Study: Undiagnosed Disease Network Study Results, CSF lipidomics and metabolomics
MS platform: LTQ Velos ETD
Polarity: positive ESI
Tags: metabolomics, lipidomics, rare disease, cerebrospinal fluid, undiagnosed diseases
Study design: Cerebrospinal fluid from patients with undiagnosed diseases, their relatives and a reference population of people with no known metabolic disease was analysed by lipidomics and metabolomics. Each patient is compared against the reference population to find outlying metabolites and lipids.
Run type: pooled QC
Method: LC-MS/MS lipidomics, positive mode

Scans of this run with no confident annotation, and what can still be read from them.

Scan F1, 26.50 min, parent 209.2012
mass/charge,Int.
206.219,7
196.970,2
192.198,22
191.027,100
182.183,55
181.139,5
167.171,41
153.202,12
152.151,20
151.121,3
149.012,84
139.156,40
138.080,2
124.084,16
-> Ion formula C13H25N2+; adduct and structure open. A better scan would help confirm this. Much of the strong signal is not assigned to this ion.

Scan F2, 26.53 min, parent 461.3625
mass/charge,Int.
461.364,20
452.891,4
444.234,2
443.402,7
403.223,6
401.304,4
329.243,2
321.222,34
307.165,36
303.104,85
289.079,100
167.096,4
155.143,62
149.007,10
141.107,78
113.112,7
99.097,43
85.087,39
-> Best ion formula, uncertain: C29H49O4+. A better scan would help confirm this. Much of the strong signal is not assigned to this ion.

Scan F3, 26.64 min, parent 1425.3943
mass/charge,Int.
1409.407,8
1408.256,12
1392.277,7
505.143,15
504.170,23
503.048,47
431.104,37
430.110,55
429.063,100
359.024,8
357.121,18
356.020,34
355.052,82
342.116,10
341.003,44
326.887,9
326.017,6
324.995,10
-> Likely siloxane background ion. A better scan would help confirm this.

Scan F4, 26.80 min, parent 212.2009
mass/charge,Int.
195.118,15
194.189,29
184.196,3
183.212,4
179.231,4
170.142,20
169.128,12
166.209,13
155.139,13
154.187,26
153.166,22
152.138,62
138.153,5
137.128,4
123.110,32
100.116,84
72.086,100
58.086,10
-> Best ion formula, uncertain: C13H26NO+. Much of the strong signal is not assigned to this ion.

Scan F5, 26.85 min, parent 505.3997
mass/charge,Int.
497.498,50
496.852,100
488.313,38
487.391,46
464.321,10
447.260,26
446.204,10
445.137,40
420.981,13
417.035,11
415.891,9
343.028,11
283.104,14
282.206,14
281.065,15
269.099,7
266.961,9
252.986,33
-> Best ion formula, uncertain: C30H53N2O4+. A better scan would help confirm this.

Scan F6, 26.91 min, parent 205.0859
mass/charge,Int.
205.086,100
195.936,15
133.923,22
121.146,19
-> Best ion formula, uncertain: C12H13O3+.

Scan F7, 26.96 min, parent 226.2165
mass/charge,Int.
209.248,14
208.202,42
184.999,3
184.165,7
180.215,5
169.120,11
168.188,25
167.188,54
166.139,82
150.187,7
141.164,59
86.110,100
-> Best ion formula, uncertain: C14H28NO+.

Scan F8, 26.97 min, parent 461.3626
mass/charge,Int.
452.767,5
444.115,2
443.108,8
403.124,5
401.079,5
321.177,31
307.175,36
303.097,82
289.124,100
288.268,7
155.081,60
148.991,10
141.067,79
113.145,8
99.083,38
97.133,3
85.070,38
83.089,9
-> Best ion formula, uncertain: C29H49O4+. Another ion of the same compound would help confirm this. Much of the strong signal is not assigned to this ion.

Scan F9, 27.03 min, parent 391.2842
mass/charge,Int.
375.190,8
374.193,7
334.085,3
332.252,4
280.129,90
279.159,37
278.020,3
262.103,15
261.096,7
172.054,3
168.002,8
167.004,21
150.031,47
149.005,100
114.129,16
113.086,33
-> Best ion formula, uncertain: C24H39O4+. Much of the strong signal is not assigned to this ion.

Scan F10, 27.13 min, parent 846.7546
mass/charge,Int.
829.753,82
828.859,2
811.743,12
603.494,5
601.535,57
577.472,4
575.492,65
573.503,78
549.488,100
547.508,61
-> Best ion formula, uncertain: C53H100NO6+. A better scan would help confirm this.
Fragment ions: 547.508 = C36H67O3+; 549.488 = C35H65O4+; 575.492 = C36H65NO4+•; 811.743 = C53H97NO4+•; 829.753 = C53H99NO5+•

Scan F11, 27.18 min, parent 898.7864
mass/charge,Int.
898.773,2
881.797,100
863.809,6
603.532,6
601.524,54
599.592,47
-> Best ion formula, uncertain: C57H104NO6+.

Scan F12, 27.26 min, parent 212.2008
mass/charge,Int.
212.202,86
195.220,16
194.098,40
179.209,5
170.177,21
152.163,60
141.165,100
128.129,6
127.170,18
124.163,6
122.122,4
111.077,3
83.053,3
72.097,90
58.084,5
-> Best ion formula, uncertain: C13H26NO+. A better scan would help confirm this.

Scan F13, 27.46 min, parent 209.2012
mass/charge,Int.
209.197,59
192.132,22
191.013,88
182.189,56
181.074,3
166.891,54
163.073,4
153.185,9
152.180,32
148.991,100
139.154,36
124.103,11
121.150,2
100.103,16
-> Ion formula C13H25N2+; adduct and structure open. A better scan would help confirm this. Much of the strong signal is not assigned to this ion.

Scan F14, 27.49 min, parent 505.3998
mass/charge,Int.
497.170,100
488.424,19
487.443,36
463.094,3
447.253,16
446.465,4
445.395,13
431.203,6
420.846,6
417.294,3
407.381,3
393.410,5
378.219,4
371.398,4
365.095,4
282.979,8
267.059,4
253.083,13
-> Best ion formula, uncertain: C30H53N2O4+. A better scan would help confirm this. Much of the strong signal is not assigned to this ion.

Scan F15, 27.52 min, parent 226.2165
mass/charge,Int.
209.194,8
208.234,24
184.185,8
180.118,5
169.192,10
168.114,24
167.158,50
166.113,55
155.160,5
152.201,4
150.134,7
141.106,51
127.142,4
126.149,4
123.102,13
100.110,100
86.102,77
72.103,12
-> Best ion formula, uncertain: C14H28NO+. A better scan would help confirm this. Much of the strong signal is not assigned to this ion.

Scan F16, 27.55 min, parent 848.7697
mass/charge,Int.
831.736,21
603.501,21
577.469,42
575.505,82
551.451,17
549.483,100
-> Ion formula C53H102NO6+; adduct and structure open.

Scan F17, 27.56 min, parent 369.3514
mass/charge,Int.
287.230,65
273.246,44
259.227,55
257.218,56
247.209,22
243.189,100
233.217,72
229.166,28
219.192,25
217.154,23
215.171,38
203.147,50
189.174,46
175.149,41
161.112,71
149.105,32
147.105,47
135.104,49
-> Ion formula C27H45+; adduct and structure open. A better scan would help confirm this. Much of the strong signal is not assigned to this ion.

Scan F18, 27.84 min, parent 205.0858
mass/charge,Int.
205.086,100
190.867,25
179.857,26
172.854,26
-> Best ion formula, uncertain: C12H13O3+.

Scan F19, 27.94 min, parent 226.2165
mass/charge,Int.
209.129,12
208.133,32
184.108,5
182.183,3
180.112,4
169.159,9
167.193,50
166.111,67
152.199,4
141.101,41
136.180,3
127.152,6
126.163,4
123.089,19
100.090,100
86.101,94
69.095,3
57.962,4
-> Best ion formula, uncertain: C14H28NO+. A better scan would help confirm this. Much of the strong signal is not assigned to this ion.

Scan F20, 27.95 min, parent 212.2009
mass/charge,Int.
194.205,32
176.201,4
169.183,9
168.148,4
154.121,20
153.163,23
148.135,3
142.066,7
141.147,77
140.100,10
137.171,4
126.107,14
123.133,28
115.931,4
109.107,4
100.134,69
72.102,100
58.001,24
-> Best ion formula, uncertain: C13H26NO+. A better scan would help confirm this. Much of the strong signal is not assigned to this ion.

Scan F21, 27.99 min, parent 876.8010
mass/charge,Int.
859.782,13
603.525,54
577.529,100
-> Ion formula C55H106NO6+; adduct and structure open.

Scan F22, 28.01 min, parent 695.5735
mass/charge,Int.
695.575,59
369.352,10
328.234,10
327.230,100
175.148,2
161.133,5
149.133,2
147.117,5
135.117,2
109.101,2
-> Likely the lipid CE 20:4 (C47H76O2, [M+Na]+).
Fragment ions: 147.117 = C11H15+; 161.133 = C12H17+; 327.230 = C20H32NaO2+; 369.352 = C27H45+; 695.575 = precursor

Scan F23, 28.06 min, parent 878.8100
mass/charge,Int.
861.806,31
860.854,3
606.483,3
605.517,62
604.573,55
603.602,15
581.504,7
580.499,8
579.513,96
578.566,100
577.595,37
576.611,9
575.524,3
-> Best ion formula, uncertain: C55H106NO6+. The selected precursor is its M+2 isotope peak.

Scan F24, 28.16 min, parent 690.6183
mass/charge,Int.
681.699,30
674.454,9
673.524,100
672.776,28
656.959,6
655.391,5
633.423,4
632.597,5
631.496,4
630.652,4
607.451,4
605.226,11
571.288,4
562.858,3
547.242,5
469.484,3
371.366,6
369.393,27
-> Best ion formula, uncertain: C47H80NO2+. A better scan would help confirm this. Much of the strong signal is not assigned to this ion.

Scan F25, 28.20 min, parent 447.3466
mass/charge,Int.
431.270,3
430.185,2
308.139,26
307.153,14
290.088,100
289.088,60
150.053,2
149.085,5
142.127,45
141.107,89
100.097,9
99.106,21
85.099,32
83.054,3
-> Best ion formula, uncertain: C28H47O4+. A better scan would help confirm this. Much of the strong signal is not assigned to this ion.
